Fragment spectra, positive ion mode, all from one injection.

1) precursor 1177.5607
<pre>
- 127.041[8] "C6H7O3+"
- 131.033[7]
- 141.020[59] "C6H5O4+"
- 145.051[12] "C6H9O4+"
- 159.030[77] "C6H7O5+"
- 163.062[13] "C6H11O5+"
- 169.052[8] "C8H9O4+"
- 177.041[61] "C6H9O6+"
- 177.166[9] "C13H21+"
- 187.062[18] "C8H11O5+"
- 189.165[9] "C14H21+"
- 203.182[13] "C15H23+"
- 205.072[72] "C8H13O6+"
- 206.074[8]
- 217.195[12]
- 317.052[22]
- 321.083[9]
- 335.062[25]
- 353.073[43]
- 365.321[9] "C27H41+"
- 405.355[27] "C30H45+"
- 423.364[100] "C30H47O+"
- 424.367[31]
- 425.369[9]
- 441.373[17] "C30H49O2+"
- 599.396[9]
- 600.395[7]
- 627.429[7]
</pre>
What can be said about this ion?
Likely formula C56H88O26 ([M+H]+, ion C56H89O26+). Confidence 0.75. Retention time: 298 s.

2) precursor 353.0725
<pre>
- 85.031[13] "C4H5O2+"
- 93.070[4] "C7H9+"
- 95.014[15] "C5H3O2+"
- 97.029[7] "C5H5O2+"
- 97.065[9] "C6H9O+"
- 99.047[7] "C5H7O2+"
- 109.104[6]
- 111.083[4]
- 113.025[12] "C5H5O3+"
- 119.087[8] "C9H11+"
- 123.010[5]
- 123.045[10]
- 123.081[7]
- 123.119[5]
- 131.034[5] "C5H7O4+"
- 137.061[4]
- 139.077[7] "C8H11O2+"
- 141.021[100] "C6H5O4+"
- 159.029[9] "C6H7O5+"
- 181.086[5]
- 191.067[4]
- 193.084[4]
- 204.117[4]
- 209.079[5]
- 265.140[5]
- 273.189[4]
- 351.180[5]
- 351.211[4]
</pre>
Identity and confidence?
Likely formula C12H16O12 ([M+H]+, ion C12H17O12+). Confidence 0.76. Retention time: 350 s.

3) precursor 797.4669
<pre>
- 95.087[7] "C7H11+"
- 109.103[7] "C8H13+"
- 135.119[7] "C10H15+"
- 141.019[43] "C6H5O4+"
- 145.050[10] "C6H9O4+"
- 159.030[17] "C6H7O5+"
- 161.133[7] "C12H17+"
- 163.062[22] "C6H11O5+"
- 163.150[8] "C12H19+"
- 175.149[9] "C13H19+"
- 177.166[11] "C13H21+"
- 189.166[10] "C14H21+"
- 195.177[7] "C13H23O+"
- 203.179[22] "C15H23+"
- 207.177[11] "C14H23O+"
- 215.180[8] "C16H23+"
- 217.198[18] "C16H25+"
- 219.177[8] "C15H23O+"
- 221.192[15] "C15H25O+"
- 229.196[7] "C17H25+"
- 233.190[8] "C16H25O+"
- 247.207[13] "C17H27O+"
- 405.352[15] "C30H45+"
- 423.363[100] "C30H47O+"
- 424.367[34]
- 441.373[87] "C30H49O2+"
- 442.378[25]
- 599.395[12] "C36H55O7+"
</pre>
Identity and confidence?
[M+H]+ of C42H68O14; a weak lead is Soyasaponin III, CC1(C)CC(O)C2(C)CCC3(C)C(=CCC4C5(C)CCC(OC6OC(C(=O)O)C(O)C(O)C6OC6OC(CO)C(O)C(O)C6O)C(C)(CO)C5CCC43C)C2C1 or something close to it. Class: Prenol lipids. Confidence 0.69. Retention time: 354 s.
Possible structures for C42H68O14 [M+H]+ (probability): Soyasaponin III, CC1(C)CC(O)C2(C)CCC3(C)C(=CCC4C5(C)CCC(OC6OC(C(=O)O)C(O)C(O)C6OC6OC(CO)C(O)C(O)C6O)C(C)(CO)C5CCC43C)C2C1: 69%; CC1(C)CC2C3=CCC4C5(C)CCC(OC6OC(C(=O)O)C(O)C(O)C6OC6OC(CO)C(O)C(O)C6O)C(C)(CO)C5CCC4(C)C3(C)CCC2(C)CC1O: 7%; other: 24%

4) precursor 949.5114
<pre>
- 97.066[4] "C6H9O+"
- 123.042[4]
- 123.082[4]
- 137.098[4] "C9H13O+"
- 151.076[4]
- 153.053[4] "C6H10NaO3+"
- 181.088[5] "C10H13O3+"
- 193.083[4]
- 195.101[5]
- 197.079[4]
- 209.078[6]
- 237.112[5]
- 255.120[4]
- 331.103[6]
- 355.175[4]
- 415.124[4]
- 425.384[4]
- 445.128[5]
- 459.220[6]
- 501.273[4]
- 507.134[36]
- 517.257[3]
- 518.263[4]
- 525.143[8] "C18H30NaO16+"
- 529.267[4]
- 569.288[4]
- 947.513[4]
- 949.512[100]
</pre>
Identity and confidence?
[M+Na]+ of C48H78O17; a weak lead is CC1OC(OC2C(OC3C(OC4CCC5(C)C(CCC6(C)C5CC=C5C7CC(C)(C)CC(O)C7(C)CCC56C)C4(C)C)OC(C(=O)O)C(O)C3O)OC(CO)C(O)C2O)C(O)C(O)C1O or something close to it. Confidence 0.53. Retention time: 358 s.
Possible structures for C48H78O17 [M+Na]+ (probability): CC1OC(OC2C(OC3C(OC4CCC5(C)C(CCC6(C)C5CC=C5C7CC(C)(C)CC(O)C7(C)CCC56C)C4(C)C)OC(C(=O)O)C(O)C3O)OC(CO)C(O)C2O)C(O)C(O)C1O: 53%; other: 47%

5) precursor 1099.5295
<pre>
- 127.040[9] "C6H7O3+"
- 141.020[30] "C6H5O4+"
- 145.051[31] "C6H9O4+"
- 159.030[29] "C6H7O5+"
- 163.062[4] "C6H11O5+"
- 177.041[20] "C6H9O6+"
- 177.165[7] "C13H21+"
- 189.165[5] "C14H21+"
- 191.181[4]
- 201.165[6] "C15H21+"
- 203.181[9] "C15H23+"
- 205.160[5] "C14H21O+"
- 205.196[4] "C15H25+"
- 217.197[13] "C16H25+"
- 317.053[7] "C12H13O10+"
- 335.061[6]
- 353.072[11]
- 365.321[6] "C27H41+"
- 405.353[20] "C30H45+"
- 406.356[6]
- 423.363[100] "C30H47O+"
- 424.367[35]
- 425.371[5]
- 441.375[14] "C30H49O2+"
- 442.375[4]
- 567.405[8]
- 581.382[4]
- 599.394[5]
</pre>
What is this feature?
Likely formula C54H82O23 ([M+H]+, ion C54H83O23+). Class: Prenol lipids. Confidence 0.87. Retention time: 359 s.
Possible structures for C54H82O23 [M+H]+ (probability): AzII, CC1=C(O)C(=O)CC(OC2CC(C)(C)CC3C4=CCC5C6(C)CCC(OC7OC(C(=O)O)C(O)C(O)C7OC7OC(C(=O)O)C(O)C(O)C7OC7OC(CO)C(O)C(O)C7O)C(C)(CO)C6CCC5(C)C4(C)CCC23C)O1: 47%; other: 53%

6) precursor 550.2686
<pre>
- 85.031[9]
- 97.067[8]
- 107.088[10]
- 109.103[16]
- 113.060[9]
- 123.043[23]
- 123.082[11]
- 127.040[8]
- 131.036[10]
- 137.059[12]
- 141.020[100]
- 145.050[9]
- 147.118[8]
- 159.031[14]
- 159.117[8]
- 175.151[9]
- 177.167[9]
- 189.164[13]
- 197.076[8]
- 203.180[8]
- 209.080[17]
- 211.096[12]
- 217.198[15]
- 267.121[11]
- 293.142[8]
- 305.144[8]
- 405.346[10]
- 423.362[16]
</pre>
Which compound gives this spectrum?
By mass alone: 107.088 C8H11+, 85.031 C4H5O2+. Retention time: 359 s.

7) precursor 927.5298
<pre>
- 85.029[13] "C4H5O2+"
- 113.063[10]
- 127.039[8] "C6H7O3+"
- 129.056[36] "C6H9O3+"
- 141.017[17]
- 147.067[55] "C6H11O4+"
- 153.095[8] "C9H13O2+"
- 159.032[14] "C6H7O5+"
- 163.062[20] "C6H11O5+"
- 177.039[12]
- 197.082[9]
- 205.192[12]
- 209.081[11]
- 219.172[8]
- 255.092[8] "C12H15O6+"
- 255.124[15]
- 273.097[8]
- 287.080[7] "C12H15O8+"
- 303.074[7] "C12H15O9+"
- 305.088[32] "C12H17O9+"
- 309.119[16]
- 311.148[9] "C23H19O+"
- 407.370[26] "C30H47+"
- 408.375[11]
- 425.378[100] "C30H49O+"
- 426.385[40]
- 499.249[12]
- 529.261[12] "C22H41O14+"
</pre>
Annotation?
Likely formula C48H78O17 ([M+H]+, ion C48H79O17+). Class: Organooxygen compounds. Confidence 0.94. Retention time: 360 s.
Possible structures for C48H78O17 [M+H]+ (probability): CC1OC(OC2C(OC3C(OC4CCC5(C)C(CCC6(C)C5CC=C5C7CC(C)(C)CC(O)C7(C)CCC56C)C4(C)C)OC(C(=O)O)C(O)C3O)OC(CO)C(O)C2O)C(O)C(O)C1O: 30%; other: 70%

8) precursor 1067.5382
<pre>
- 85.031[9] "C4H5O2+"
- 111.045[9] "C6H7O2+"
- 127.039[13] "C6H7O3+"
- 129.056[16] "C6H9O3+"
- 141.020[22] "C6H5O4+"
- 145.052[80] "C6H9O4+"
- 147.066[25] "C6H11O4+"
- 159.030[19] "C6H7O5+"
- 161.136[10]
- 163.062[34] "C6H11O5+"
- 175.150[12] "C13H19+"
- 177.131[10] "C12H17O+"
- 201.166[15] "C15H21+"
- 217.198[24] "C16H25+"
- 309.118[13]
- 393.353[12] "C29H45+"
- 403.336[14] "C30H43+"
- 405.349[9]
- 421.346[100] "C30H45O+"
- 422.351[31]
- 423.363[44] "C30H47O+"
- 424.367[9]
- 439.357[75]
- 440.360[27]
- 441.363[9]
- 565.391[12]
- 583.393[22]
- 615.381[19]
</pre>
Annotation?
Tentative composition C54H83O21+. Confidence 0.55. Retention time: 363 s.

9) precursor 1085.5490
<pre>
- 127.041[10] "C6H7O3+"
- 141.019[11] "C6H5O4+"
- 145.051[32] "C6H9O4+"
- 159.030[8] "C6H7O5+"
- 163.061[8] "C6H11O5+"
- 177.041[6] "C6H9O6+"
- 177.166[5] "C13H21+"
- 189.165[4] "C14H21+"
- 201.165[7] "C15H21+"
- 203.181[6] "C15H23+"
- 205.160[5] "C14H21O+"
- 217.197[12] "C16H25+"
- 365.322[7] "C27H41+"
- 405.352[23] "C30H45+"
- 406.356[6]
- 423.363[100] "C30H47O+"
- 424.367[36]
- 425.372[6]
- 441.375[9] "C30H49O2+"
- 567.403[12]
- 568.406[5]
- 581.383[6]
- 599.394[7]
</pre>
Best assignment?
Likely CC1=C(O)C(=O)CC(OC2CC(C)(C)CC3C4=CCC5C6(C)CCC(OC7OC(C(=O)O)C(O)C(O)C7OC7OC(CO)C(O)C(O)C7OC7OC(CO)C(O)C(O)C7O)C(C)(CO)C6CCC5(C)C4(C)CCC23C)O1 or a close isomer (C54H84O22, [M+H]+). Class: Prenol lipids. Confidence 0.70. Retention time: 363 s.
Possible structures for C54H84O22 [M+H]+ (probability): CC1=C(O)C(=O)CC(OC2CC(C)(C)CC3C4=CCC5C6(C)CCC(OC7OC(C(=O)O)C(O)C(O)C7OC7OC(CO)C(O)C(O)C7OC7OC(CO)C(O)C(O)C7O)C(C)(CO)C6CCC5(C)C4(C)CCC23C)O1: 70%; CC1=C(O)C(=O)CC(OC23CCC(C)(C)CC2C2=CCC4C5(C)CCC(OC6OC(C(=O)O)C(O)C(O)C6OC6OC(CO)C(O)C(O)C6OC6OC(CO)C(O)C(O)C6O)C(C)(CO)C5CCC4(C)C2(C)CC3C)O1: 7%; other: 23%

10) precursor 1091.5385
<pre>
- 101.025[1] "C4H5O3+"
- 127.040[2] "C6H7O3+"
- 145.051[5]
- 147.064[1]
- 163.059[2]
- 201.161[1]
- 211.097[1]
- 217.195[1]
- 331.102[1]
- 366.330[1]
- 405.358[1]
- 406.359[1]
- 423.364[4]
- 424.367[3]
- 425.368[2]
- 445.134[2]
- 489.132[1]
- 491.237[1]
- 507.134[12]
- 508.142[4]
- 523.107[1]
- 871.463[1]
- 963.456[2] "C47H72NaO19+"
- 964.463[1]
- 981.472[1]
- 982.486[1]
- 1089.513[1]
- 1091.538[100]
</pre>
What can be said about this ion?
Likely Soyasaponin bg, CC1=C(O)C(=O)CC(OC2CC(C)(C)CC3C4=CCC5C6(C)CCC(OC7OC(C(=O)O)C(O)C(O)C7OC7OC(CO)C(O)C(O)C7OC7OC(C)C(O)C(O)C7O)C(C)(CO)C6CCC5(C)C4(C)CCC23C)O1 or a close isomer (C54H84O21, [M+Na]+). Confidence 0.76. Retention time: 366 s.
Possible structures for C54H84O21 [M+Na]+ (probability): Soyasaponin bg, CC1=C(O)C(=O)CC(OC2CC(C)(C)CC3C4=CCC5C6(C)CCC(OC7OC(C(=O)O)C(O)C(O)C7OC7OC(CO)C(O)C(O)C7OC7OC(C)C(O)C(O)C7O)C(C)(CO)C6CCC5(C)C4(C)CCC23C)O1: 47%; other: 53%

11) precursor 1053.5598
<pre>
- 85.031[5] "C4H5O2+"
- 127.041[5] "C6H7O3+"
- 129.056[9] "C6H9O3+"
- 141.020[8] "C6H5O4+"
- 145.050[38] "C6H9O4+"
- 147.067[18] "C6H11O4+"
- 159.030[5] "C6H7O5+"
- 163.061[13] "C6H11O5+"
- 177.165[11] "C13H21+"
- 189.164[9] "C14H21+"
- 191.181[13] "C14H23+"
- 201.165[5] "C15H21+"
- 203.180[9] "C15H23+"
- 205.197[5] "C15H25+"
- 207.175[5] "C14H23O+"
- 217.196[21] "C16H25+"
- 218.199[4]
- 229.196[6] "C17H25+"
- 245.228[5] "C18H29+"
- 255.087[5] "C12H15O6+"
- 271.242[4] "C20H31+"
- 305.088[8] "C12H17O9+"
- 407.368[100] "C30H47+"
- 408.373[33]
- 409.374[6]
- 425.377[28]
- 426.383[9]
- 601.410[5] "C36H57O7+"
</pre>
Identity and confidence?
[M+H-2H2O]+ of C54H88O22; a weak lead is CC1OC(OC2C(OC3C(OC4CCC5(C)C(CCC6(C)C5CC=C5C7CC(C)(C)CC(O)C7(C)CCC56C)C4(C)C)OC(C(=O)O)C(O)C3O)OC(CO)C(O)C2OC2OC(CO)C(O)C(O)C2O)C(O)C(O)C1O or something close to it. Confidence 0.51. Retention time: 373 s.
Possible structures for C54H88O22 [M+H-2H2O]+ (probability): CC1OC(OC2C(OC3C(OC4CCC5(C)C(CCC6(C)C5CC=C5C7CC(C)(C)CC(O)C7(C)CCC56C)C4(C)C)OC(C(=O)O)C(O)C3O)OC(CO)C(O)C2OC2OC(CO)C(O)C(O)C2O)C(O)C(O)C1O: 8%; CC1OC(OC2C(OC3C(OC4CCC5(C)C(CCC6(C)C5CC=C5C7CC(C)(C)CC(OC8OC(CO)C(O)C(O)C8O)C7(C)CCC56C)C4(C)C)OC(C(=O)O)C(O)C3O)OC(CO)C(O)C2O)C(O)C(O)C1O: 5%; other: 87%

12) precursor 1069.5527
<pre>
- 95.087[3]
- 127.040[3]
- 141.019[6] "C6H5O4+"
- 145.051[29] "C6H9O4+"
- 147.069[3]
- 159.030[6] "C6H7O5+"
- 163.062[9] "C6H11O5+"
- 177.041[6] "C6H9O6+"
- 177.165[6] "C13H21+"
- 189.166[7] "C14H21+"
- 191.182[7] "C14H23+"
- 201.164[3]
- 203.180[8] "C15H23+"
- 205.194[4]
- 217.198[18] "C16H25+"
- 231.211[4]
- 297.260[4] "C22H33+"
- 405.352[4] "C30H45+"
- 407.369[100] "C30H47+"
- 408.371[25]
- 409.373[3]
- 423.364[11] "C30H47O+"
- 424.370[4]
- 425.376[9]
- 426.384[4]
</pre>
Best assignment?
Tentative composition C54H85O21+. Confidence 0.70. Retention time: 374 s.

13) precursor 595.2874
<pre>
- 95.089[11]
- 98.985[9] "H4O4P+"
- 107.087[11] "C8H11+"
- 109.104[7] "C8H13+"
- 113.062[7] "C6H9O2+"
- 121.103[8] "C9H13+"
- 123.044[11]
- 133.102[7] "C10H13+"
- 147.117[7] "C11H15+"
- 155.012[13] "C3H8O5P+"
- 173.022[10] "C3H10O6P+"
- 181.086[11]
- 197.078[7]
- 209.079[15]
- 223.097[7] "C12H15O4+"
- 235.132[8]
- 237.109[12]
- 243.212[10] "C18H27+"
- 261.222[18] "C18H29O+"
- 279.120[9]
- 295.116[7]
- 295.159[7] "C16H23O5+"
- 311.147[7]
- 335.260[100] "C21H35O3+"
- 336.264[23]
- 351.176[8]
- 353.159[8]
- 593.328[8]
</pre>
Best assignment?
A weak lead: LPI 18:3, C27H47O12P, [M+H]+. Confidence 0.56. Retention time: 378 s.

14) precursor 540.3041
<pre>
- 97.066[17] "C6H9O+"
- 104.108[34] "C5H14NO+"
- 123.044[25]
- 123.083[26]
- 137.058[13]
- 137.096[11]
- 139.079[11] "C8H11O2+"
- 146.983[32] "C2H5NaO4P+"
- 163.077[13] "C10H11O2+"
- 179.069[23]
- 181.086[20]
- 193.083[13]
- 193.125[11] "C12H17O2+"
- 209.082[11]
- 211.094[11] "C9H16NaO4+"
- 223.095[12] "C10H16NaO4+"
- 237.112[16]
- 265.104[11]
- 267.123[23]
- 277.143[11] "C14H22NaO4+"
- 279.122[12]
- 283.118[17]
- 295.151[25]
- 309.131[16]
- 335.257[15]
- 481.235[100] "C23H39NaO7P+ (C3H9N lost)"
- 482.232[35] "C22H38NNaO7P+ (C4H10 lost)"
- 483.237[11]
</pre>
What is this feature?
Probably LPC 18:3, C26H48NO7P, as [M+Na]+. This ion alone may not settle the call. Confidence 0.74. Retention time: 391 s.

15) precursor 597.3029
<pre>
- 95.087[5] "C7H11+"
- 97.067[4]
- 98.985[5] "H4O4P+"
- 107.087[4]
- 109.103[4]
- 121.103[5] "C9H13+"
- 123.043[7]
- 123.082[4]
- 123.119[3]
- 133.102[5] "C10H13+"
- 135.119[5] "C10H15+"
- 155.012[17] "C3H8O5P+"
- 173.022[6] "C3H10O6P+"
- 181.086[6] "C10H13O3+"
- 209.079[10]
- 221.119[4]
- 237.114[6]
- 245.229[3]
- 261.037[5]
- 263.239[7] "C18H31O+"
- 267.126[3]
- 295.122[4] "C15H19O6+"
- 295.149[3]
- 323.147[5]
- 337.276[100] "C21H37O3+"
- 338.278[25]
- 339.282[3]
- 341.159[4]
</pre>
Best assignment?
A weak lead: LPI 18:2, C27H49O12P, [M+H]+. Confidence 0.64. Retention time: 395 s.

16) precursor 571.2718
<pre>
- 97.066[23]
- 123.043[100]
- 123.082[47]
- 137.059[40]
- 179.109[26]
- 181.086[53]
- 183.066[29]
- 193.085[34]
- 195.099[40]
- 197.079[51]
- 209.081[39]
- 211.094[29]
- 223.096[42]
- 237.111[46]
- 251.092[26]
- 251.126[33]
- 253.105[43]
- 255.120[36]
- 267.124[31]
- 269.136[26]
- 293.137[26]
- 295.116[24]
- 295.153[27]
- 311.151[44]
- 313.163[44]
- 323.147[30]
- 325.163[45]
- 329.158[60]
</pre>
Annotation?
Formula candidates: C33H40NaO7+ (score 0.09, explains 100%). Retention time: 571 s.

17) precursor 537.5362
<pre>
- 123.042[4]
- 181.085[5]
- 193.084[3]
- 237.111[3]
- 281.297[13] "C18H37N2+"
- 282.281[100] "C18H36NO+"
- 283.284[18]
- 299.308[17] "C18H39N2O+"
- 300.311[4]
</pre>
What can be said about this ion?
[M+H]+ of C34H68N2O2; a weak lead is N-[2-(hexadecanoylamino)ethyl]hexadecanamide, CCCCCCCCCCCCCCCC(=O)NCCNC(=O)CCCCCCCCCCCCCCC or something close to it. Class: Fatty Acyls. Confidence 0.64. Retention time: 575 s.
Possible structures for C34H68N2O2 [M+H]+ (probability): N-[2-(hexadecanoylamino)ethyl]hexadecanamide, CCCCCCCCCCCCCCCC(=O)NCCNC(=O)CCCCCCCCCCCCCCC: 64%; other: 36%

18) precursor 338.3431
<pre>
- 69.072[39] "C5H9+"
- 81.071[29] "C6H9+"
- 83.087[100] "C6H11+"
- 93.071[60] "C7H9+"
- 95.087[59] "C7H11+"
- 97.066[37] "C6H9O+"
- 97.103[68] "C7H13+"
- 100.078[41] "C5H10NO+"
- 107.087[51] "C8H11+"
- 109.102[67] "C8H13+"
- 111.082[54] "C7H11O+"
- 111.118[27] "C8H15+"
- 114.092[60] "C6H12NO+"
- 121.102[84] "C9H13+"
- 123.082[46]
- 123.118[38] "C9H15+"
- 125.097[27] "C8H13O+"
- 128.108[51] "C7H14NO+"
- 135.119[96] "C10H15+"
- 142.124[35] "C8H16NO+"
- 149.133[67] "C11H17+"
- 163.149[31] "C12H19+"
- 167.144[30] "C11H19O+"
- 177.164[24]
- 209.081[40]
- 303.305[29] "C22H39+ (H2O + NH3 lost)"
- 321.318[28] "C22H41O+ (NH3 lost)"
- 338.342[64] "precursor"
</pre>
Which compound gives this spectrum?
Likely formula C22H43NO ([M+H]+, ion C22H44NO+). Confidence 0.96. Retention time: 580 s.

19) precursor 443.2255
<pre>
- 107.087[20] "C8H11+"
- 109.066[29] "C7H9O+"
- 109.103[26] "C8H13+"
- 121.064[24]
- 123.042[100]
- 123.082[53]
- 137.059[21]
- 137.097[29]
- 139.077[19] "C8H11O2+"
- 165.056[28]
- 169.087[22]
- 177.091[26]
- 179.106[20] "C9H16NaO2+"
- 181.084[30] "C8H14NaO3+"
- 183.064[24] "C7H12NaO4+"
- 193.087[20]
- 195.102[29]
- 197.080[36]
- 209.080[28]
- 211.094[19] "C9H16NaO4+"
- 223.097[28]
- 235.133[19]
- 237.111[54]
- 251.128[20] "C12H20NaO4+"
- 255.121[58]
- 295.154[28] "C14H24NaO5+"
- 311.148[30] "C14H24NaO6+"
- 443.226[40] "precursor"
</pre>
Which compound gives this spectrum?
Likely formula C20H36O9 ([M+Na]+, ion C20H36NaO9+). Confidence 0.71. Retention time: 591 s.

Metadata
Organism: Vigna unguiculata
Mass spectrometer: maXis
Study design: Untargeted mass spectrometry of methanol extracts from legume (cowpea) food samples, part of a legume consumption study that also involved human urine. Samples are cowpea varieties and a few complex food samples, with blanks.
Strain: TUKARA
Extract: methanol
Dataset: legume consumption untargeted MS data
